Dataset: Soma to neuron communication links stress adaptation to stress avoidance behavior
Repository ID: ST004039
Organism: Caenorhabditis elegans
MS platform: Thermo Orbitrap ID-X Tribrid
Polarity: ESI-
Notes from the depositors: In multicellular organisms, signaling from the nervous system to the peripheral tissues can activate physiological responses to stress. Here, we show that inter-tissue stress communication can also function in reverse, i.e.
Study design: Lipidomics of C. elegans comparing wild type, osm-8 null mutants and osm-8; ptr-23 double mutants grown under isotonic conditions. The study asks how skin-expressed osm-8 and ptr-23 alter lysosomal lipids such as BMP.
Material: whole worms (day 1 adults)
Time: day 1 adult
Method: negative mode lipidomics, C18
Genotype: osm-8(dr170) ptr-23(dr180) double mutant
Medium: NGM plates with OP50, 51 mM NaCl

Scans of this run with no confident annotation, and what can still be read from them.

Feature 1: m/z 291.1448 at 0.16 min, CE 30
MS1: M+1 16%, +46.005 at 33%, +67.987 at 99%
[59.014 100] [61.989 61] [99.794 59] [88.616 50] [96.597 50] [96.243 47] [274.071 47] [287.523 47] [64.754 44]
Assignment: The ion is C13H23O7-. Another ion of the same compound would help confirm this. Much of the strong signal is not assigned to this ion.

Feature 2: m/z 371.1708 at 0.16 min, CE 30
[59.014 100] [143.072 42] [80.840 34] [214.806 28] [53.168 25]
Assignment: The ion is C18H27O8-. The spectrum may be mixed.
Peak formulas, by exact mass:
m/z 59.014 C2H3O2-
m/z 143.072 C7H11O3-

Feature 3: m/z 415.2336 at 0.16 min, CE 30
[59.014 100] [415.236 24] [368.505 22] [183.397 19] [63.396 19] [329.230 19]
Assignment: The ion is C21H35O8-. This scan alone may not settle the call. The spectrum may be mixed.
Peak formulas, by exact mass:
m/z 59.014 C2H3O2-
m/z 415.236 precursor

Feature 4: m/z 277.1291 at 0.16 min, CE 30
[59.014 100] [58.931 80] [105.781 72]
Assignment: The ion is C12H21O7-. This scan alone may not settle the call. The spectrum may be mixed.

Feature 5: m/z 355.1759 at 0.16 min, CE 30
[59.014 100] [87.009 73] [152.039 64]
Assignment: The ion is C18H27O7-. This scan alone may not settle the call. The spectrum may be mixed.
Peak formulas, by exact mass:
m/z 59.014 C2H3O2-
m/z 87.009 C3H3O3-

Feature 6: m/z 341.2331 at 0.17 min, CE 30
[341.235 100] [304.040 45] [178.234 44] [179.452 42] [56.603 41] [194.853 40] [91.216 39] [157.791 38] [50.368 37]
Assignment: The ion is C19H33O5-. This scan alone may not settle the call. Much of the strong signal is not assigned to this ion. The spectrum may be mixed.

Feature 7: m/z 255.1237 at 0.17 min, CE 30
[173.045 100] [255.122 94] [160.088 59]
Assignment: The ion is C13H19O5-. This scan alone may not settle the call. The spectrum may be mixed.
Peak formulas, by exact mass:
m/z 173.045 C7H9O5-
m/z 255.122 precursor

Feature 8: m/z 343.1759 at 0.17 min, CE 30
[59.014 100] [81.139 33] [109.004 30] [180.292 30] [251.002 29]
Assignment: Best ion formula, uncertain: C17H27O7-. Much of the strong signal is not assigned to this ion. The spectrum may be mixed.

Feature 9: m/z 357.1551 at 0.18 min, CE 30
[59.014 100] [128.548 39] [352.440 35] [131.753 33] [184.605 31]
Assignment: The ion is C17H25O8-. This scan alone may not settle the call. Much of the strong signal is not assigned to this ion. The spectrum may be mixed.

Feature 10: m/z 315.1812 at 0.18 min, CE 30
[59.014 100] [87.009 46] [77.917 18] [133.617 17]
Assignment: The ion is C16H27O6-. The spectrum may be mixed.
Peak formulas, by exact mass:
m/z 59.014 C2H3O2-
m/z 87.009 C3H3O3-

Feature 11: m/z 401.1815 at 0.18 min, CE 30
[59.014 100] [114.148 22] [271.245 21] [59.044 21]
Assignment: The ion is C19H29O9-. This scan alone may not settle the call. The spectrum may be mixed.
Peak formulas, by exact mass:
m/z 59.014 C2H3O2-

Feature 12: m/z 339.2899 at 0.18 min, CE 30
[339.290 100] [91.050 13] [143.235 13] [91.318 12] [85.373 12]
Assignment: Best ion formula, uncertain: C21H39O3-. This scan alone may not settle the call. The spectrum may be mixed.

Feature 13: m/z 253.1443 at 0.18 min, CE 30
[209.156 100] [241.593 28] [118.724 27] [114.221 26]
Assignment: The ion is C14H21O4-. This scan alone may not settle the call. The spectrum may be mixed.

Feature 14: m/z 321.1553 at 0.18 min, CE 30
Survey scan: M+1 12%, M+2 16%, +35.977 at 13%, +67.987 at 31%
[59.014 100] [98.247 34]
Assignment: The ion is C14H25O8-. This scan alone may not settle the call.
Peak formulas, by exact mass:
m/z 59.014 C2H3O2-

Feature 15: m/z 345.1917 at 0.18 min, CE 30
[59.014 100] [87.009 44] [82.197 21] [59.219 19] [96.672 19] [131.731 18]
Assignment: The ion is C17H29O7-. The spectrum may be mixed.
Peak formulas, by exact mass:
m/z 59.014 C2H3O2-
m/z 87.009 C3H3O3-
